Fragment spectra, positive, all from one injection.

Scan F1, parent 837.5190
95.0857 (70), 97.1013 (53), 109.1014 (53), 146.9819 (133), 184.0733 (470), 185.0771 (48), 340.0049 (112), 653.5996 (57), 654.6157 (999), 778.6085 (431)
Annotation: Fragments with one fitting formula: 109.1014 C8H13+, 97.1013 C7H13+, 95.0857 C7H11+. No formula scored well. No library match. tR 68.7 min.

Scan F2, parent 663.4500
439.2027 (53, C26H32O4P+), 495.2661 (751, C30H40O4P+), 551.3281 (999, C34H48O4P+), 607.3907 (444, C38H56O4P+ (C4H8 lost)), 663.4554 (72, C42H64O4P+ precursor)
Annotation: Likely Tris(2,4-di-tert-butylphenyl)phosphate, CC(C)(C)c1ccc(OP(=O)(Oc2ccc(C(C)(C)C)cc2C(C)(C)C)Oc2ccc(C(C)(C)C)cc2C(C)(C)C)c(C(C)(C)C)c1 (C42H63O4P, [M+H]+). (p = 0.79). tR 68.7 min.
Ranked candidates for C42H63O4P [M+H]+: Tris(2,4-di-tert-butylphenyl)phosphate, CC(C)(C)c1ccc(OP(=O)(Oc2ccc(C(C)(C)C)cc2C(C)(C)C)Oc2ccc(C(C)(C)C)cc2C(C)(C)C)c(C(C)(C)C)c1 0.79; tris(3,5-ditert-butylphenyl) phosphate, CC(C)(C)c1cc(OP(=O)(Oc2cc(C(C)(C)C)cc(C(C)(C)C)c2)Oc2cc(C(C)(C)C)cc(C(C)(C)C)c2)cc(C(C)(C)C)c1 0.04; other 0.17

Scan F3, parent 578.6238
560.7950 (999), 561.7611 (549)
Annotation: Tentative composition C39H80NO+. This scan alone may not settle the call. tR 68.9 min.

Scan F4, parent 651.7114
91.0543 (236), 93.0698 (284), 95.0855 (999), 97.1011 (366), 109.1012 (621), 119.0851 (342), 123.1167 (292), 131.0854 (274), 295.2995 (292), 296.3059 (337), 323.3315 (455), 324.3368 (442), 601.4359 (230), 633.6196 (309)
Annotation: Fragments with one fitting formula: 131.0854 C10H11+, 123.1167 C9H15+, 109.1012 C8H13+, 97.1011 C7H13+, 95.0855 C7H11+, 93.0698 C7H9+, 91.0543 C7H7+. Commonly read as 91.0543 (benzyl or tropylium), though other structures fit. Formula candidates: C43H91N2O+, score 0.19. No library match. tR 68.9 min.

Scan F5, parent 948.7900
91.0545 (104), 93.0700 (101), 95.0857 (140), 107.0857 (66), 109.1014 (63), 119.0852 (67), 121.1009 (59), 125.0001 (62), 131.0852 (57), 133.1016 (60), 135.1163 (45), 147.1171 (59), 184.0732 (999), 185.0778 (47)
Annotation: Fragments with one fitting formula: 147.1171 C11H15+, 133.1016 C10H13+, 131.0852 C10H11+, 121.1009 C9H13+, 119.0852 C9H11+, 109.1014 C8H13+, 107.0857 C8H11+, 95.0857 C7H11+, 93.0700 C7H9+, 91.0545 C7H7+. No formula scored well. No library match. tR 69.2 min.

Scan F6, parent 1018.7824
311.2806 (43), 387.3125 (88, C22H43O5+), 669.6315 (41, C49H81+), 671.6484 (188, C49H83+), 673.6499 (999, C45H85O3+), 675.6035 (56, C47H79O2+), 697.6674 (734), 699.6289 (145, C46H83O4+), 983.9766 (48), 1001.2675 (64), 1001.9259 (579)
Annotation: C67H104NO6+; most likely C67H100O6 as [M+NH4]+. No structure assigned. Likely class: Glycerolipids. This scan alone may not settle the call. (p = 0.91). tR 68.5 min.

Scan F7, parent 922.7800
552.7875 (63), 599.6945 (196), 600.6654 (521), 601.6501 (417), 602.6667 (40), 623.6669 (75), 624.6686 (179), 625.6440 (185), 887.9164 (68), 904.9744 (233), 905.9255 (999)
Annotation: Tentative composition C59H104NO6+. This scan alone may not settle the call. tR 69.1 min.

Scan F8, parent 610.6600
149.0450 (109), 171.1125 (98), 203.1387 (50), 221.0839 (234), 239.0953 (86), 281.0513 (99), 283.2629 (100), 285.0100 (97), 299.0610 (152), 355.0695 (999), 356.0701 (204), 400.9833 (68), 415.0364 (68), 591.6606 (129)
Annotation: Likely siloxane background ion. (p = 0.95). tR 68.5 min.

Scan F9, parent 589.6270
95.0856 (663, C7H11+), 97.1013 (496, C7H13+), 99.0805 (270, C6H11O+), 109.1013 (999, C8H13+), 111.1169 (368, C8H15+), 113.0962 (69, C7H13O+), 123.1169 (938, C9H15+), 125.1324 (124, C9H17+), 127.1116 (85, C8H15O+), 137.1324 (410, C10H17+), 151.1482 (469, C11H19+), 165.1636 (197, C12H21+), 167.9934 (149), 193.1943 (59, C14H25+)
Annotation: Tentative composition C41H81O+. (p = 0.52). tR 69.3 min.

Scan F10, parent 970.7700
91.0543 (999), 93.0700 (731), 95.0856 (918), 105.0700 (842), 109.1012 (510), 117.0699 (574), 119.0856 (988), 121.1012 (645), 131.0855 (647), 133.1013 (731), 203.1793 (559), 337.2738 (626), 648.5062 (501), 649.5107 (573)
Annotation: Fragments with one fitting formula: 133.1013 C10H13+, 131.0855 C10H11+, 121.1012 C9H13+, 119.0856 C9H11+, 117.0699 C9H9+, 109.1012 C8H13+, 105.0700 C8H9+, 95.0856 C7H11+, 93.0700 C7H9+, 91.0543 C7H7+. Commonly read as 91.0543 (benzyl or tropylium), though other structures fit. No formula scored well. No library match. tR 68.6 min.

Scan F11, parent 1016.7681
385.3083 (131, C26H41O2+), 671.6091 (999, C48H79O+), 672.2155 (46), 673.6123 (43), 695.6160 (549), 999.8701 (336)
Annotation: C67H102NO6+; most likely C67H98O6 as [M+NH4]+. No structure assigned. This scan alone may not settle the call. (p = 0.91). tR 68.0 min.

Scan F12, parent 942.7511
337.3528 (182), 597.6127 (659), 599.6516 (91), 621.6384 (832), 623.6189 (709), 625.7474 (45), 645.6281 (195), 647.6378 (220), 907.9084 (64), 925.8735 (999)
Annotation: Tentative composition C61H100NO6+. tR 68.2 min.

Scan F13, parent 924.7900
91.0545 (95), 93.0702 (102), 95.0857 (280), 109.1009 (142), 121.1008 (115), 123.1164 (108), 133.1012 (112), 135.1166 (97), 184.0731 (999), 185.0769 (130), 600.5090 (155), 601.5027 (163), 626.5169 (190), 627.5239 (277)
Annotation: Fragments with one fitting formula: 135.1166 C10H15+, 133.1012 C10H13+, 121.1008 C9H13+, 109.1009 C8H13+, 95.0857 C7H11+, 93.0702 C7H9+, 91.0545 C7H7+. No formula scored well. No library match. tR 69.6 min.

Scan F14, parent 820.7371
521.5669 (489, C36H73O+), 523.5906 (122), 547.5985 (373), 549.5522 (999), 575.5798 (509, C39H75O2+), 603.6244 (79), 803.8450 (228)
Annotation: Composition C51H98NO6+; not identified further. This scan alone may not settle the call. (p = 0.96). tR 69.7 min.

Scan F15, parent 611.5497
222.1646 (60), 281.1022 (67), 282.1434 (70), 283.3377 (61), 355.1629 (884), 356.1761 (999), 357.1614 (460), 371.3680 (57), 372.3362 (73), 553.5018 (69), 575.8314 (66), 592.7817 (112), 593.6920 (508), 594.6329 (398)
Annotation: Likely siloxane background ion. This scan alone may not settle the call. (p = 0.93). tR 67.9 min.

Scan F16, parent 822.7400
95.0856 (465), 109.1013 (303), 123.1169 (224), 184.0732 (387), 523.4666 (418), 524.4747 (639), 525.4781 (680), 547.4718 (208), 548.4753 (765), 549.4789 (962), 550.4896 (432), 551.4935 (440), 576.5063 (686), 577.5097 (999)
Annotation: Fragments with one fitting formula: 123.1169 C9H15+, 109.1013 C8H13+, 95.0856 C7H11+. No formula scored well. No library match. tR 69.8 min.

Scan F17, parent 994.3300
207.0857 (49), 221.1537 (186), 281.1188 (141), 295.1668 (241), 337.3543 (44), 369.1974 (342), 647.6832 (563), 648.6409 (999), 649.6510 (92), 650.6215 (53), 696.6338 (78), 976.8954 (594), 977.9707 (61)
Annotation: Likely siloxane background ion. This scan alone may not settle the call. (p = 0.93). tR 68.2 min.

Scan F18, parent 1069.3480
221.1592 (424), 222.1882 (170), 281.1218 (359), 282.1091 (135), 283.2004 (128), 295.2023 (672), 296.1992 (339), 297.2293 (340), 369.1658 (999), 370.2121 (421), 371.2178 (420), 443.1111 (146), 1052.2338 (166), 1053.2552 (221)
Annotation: Likely siloxane background ion. This scan alone may not settle the call. (p = 0.93). tR 68.9 min.

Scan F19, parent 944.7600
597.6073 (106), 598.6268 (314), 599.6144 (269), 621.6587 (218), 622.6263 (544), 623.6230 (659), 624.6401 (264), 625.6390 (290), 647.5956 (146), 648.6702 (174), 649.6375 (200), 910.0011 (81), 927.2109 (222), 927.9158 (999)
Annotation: Tentative composition C61H100NO6+. What was isolated is the M+2 isotope of that ion. (p = 0.74). tR 68.3 min.

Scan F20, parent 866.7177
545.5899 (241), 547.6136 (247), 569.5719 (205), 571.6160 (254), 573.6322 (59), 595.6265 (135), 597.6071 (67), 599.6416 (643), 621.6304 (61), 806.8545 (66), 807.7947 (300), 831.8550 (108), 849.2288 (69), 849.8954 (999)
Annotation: Composition C55H96NO6+; not identified further. This scan alone may not settle the call. tR 68.1 min.

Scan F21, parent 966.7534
311.2888 (42), 335.2923 (41, C22H39O2+), 337.3039 (157), 621.6165 (999, C41H81O3+), 623.5841 (53), 645.6155 (340, C43H81O3+), 647.6212 (753), 669.6284 (91), 671.6440 (68), 931.8114 (58), 949.2271 (73), 949.9340 (578)
Annotation: Tentative composition C63H100NO6+. (p = 0.74). tR 67.8 min.

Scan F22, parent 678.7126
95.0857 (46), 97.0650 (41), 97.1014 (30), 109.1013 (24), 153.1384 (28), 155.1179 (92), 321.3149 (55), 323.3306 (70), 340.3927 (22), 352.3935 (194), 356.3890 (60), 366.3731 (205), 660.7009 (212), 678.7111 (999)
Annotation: Losses from the precursor: H2O to 660.7009. Fragments with one fitting formula: 153.1384 C9H17N2+, 109.1013 C8H13+, 97.1014 C7H13+, 95.0857 C7H11+. No formula scored well. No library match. tR 69.1 min.

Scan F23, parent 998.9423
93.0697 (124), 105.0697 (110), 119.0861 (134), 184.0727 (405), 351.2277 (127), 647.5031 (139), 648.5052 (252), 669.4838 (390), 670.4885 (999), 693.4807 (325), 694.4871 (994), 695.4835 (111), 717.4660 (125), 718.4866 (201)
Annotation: Fragments with one fitting formula: 119.0861 C9H11+, 105.0697 C8H9+, 93.0697 C7H9+. No formula scored well. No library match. tR 68.3 min.

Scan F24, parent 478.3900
95.0857 (730, C7H11+), 109.1012 (999, C8H13+), 123.1169 (564, C9H15+), 167.9930 (577), 207.9432 (272), 299.3080 (387), 395.9679 (318), 400.4003 (299), 443.2884 (253)
Annotation: Tentative composition C29H52NO4+. (p = 0.70). tR 67.9 min.

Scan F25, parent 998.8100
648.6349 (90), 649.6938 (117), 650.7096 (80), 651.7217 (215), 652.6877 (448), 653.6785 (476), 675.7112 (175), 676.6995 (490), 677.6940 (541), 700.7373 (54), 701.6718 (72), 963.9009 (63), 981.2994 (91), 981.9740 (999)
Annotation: Tentative composition C65H106NO6+. What was isolated is the M+2 isotope of that ion. (p = 0.53). tR 69.4 min.

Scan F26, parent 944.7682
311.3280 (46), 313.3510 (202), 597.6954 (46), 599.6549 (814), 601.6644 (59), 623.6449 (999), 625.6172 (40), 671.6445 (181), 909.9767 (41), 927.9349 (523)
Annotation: Tentative composition C61H102NO6+. tR 69.3 min.

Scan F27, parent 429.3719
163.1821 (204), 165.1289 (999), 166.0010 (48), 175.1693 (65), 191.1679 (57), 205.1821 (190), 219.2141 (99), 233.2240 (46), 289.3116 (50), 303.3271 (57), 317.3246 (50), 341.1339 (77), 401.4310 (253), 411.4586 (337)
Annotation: Tentative composition C29H49O2+. tR 69.8 min.

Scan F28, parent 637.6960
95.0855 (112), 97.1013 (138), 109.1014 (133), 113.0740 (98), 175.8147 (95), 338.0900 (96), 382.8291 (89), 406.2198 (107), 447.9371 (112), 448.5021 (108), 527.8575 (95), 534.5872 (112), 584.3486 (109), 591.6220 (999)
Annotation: Fragments with one fitting formula: 109.1014 C8H13+, 97.1013 C7H13+, 95.0855 C7H11+. No formula scored well. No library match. tR 68.8 min.

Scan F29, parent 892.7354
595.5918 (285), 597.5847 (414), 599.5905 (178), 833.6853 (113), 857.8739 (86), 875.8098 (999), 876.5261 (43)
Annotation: Composition C57H98NO6+; not identified further. This scan alone may not settle the call. Much of the strong signal is not assigned to this ion. tR 68.0 min.

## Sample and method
Source: Mus musculus; MERS coronavirus
MS platform: LTQ Orbitrap Velos
Method: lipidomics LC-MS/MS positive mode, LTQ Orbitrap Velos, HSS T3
Material: lung
Time: day 7
Dose: 5x10^6 pfu
Strain: C57BL/6J-hDPP4
Treatment: icMERS-CoV MA1 infection, 5x10^6 pfu
Dataset: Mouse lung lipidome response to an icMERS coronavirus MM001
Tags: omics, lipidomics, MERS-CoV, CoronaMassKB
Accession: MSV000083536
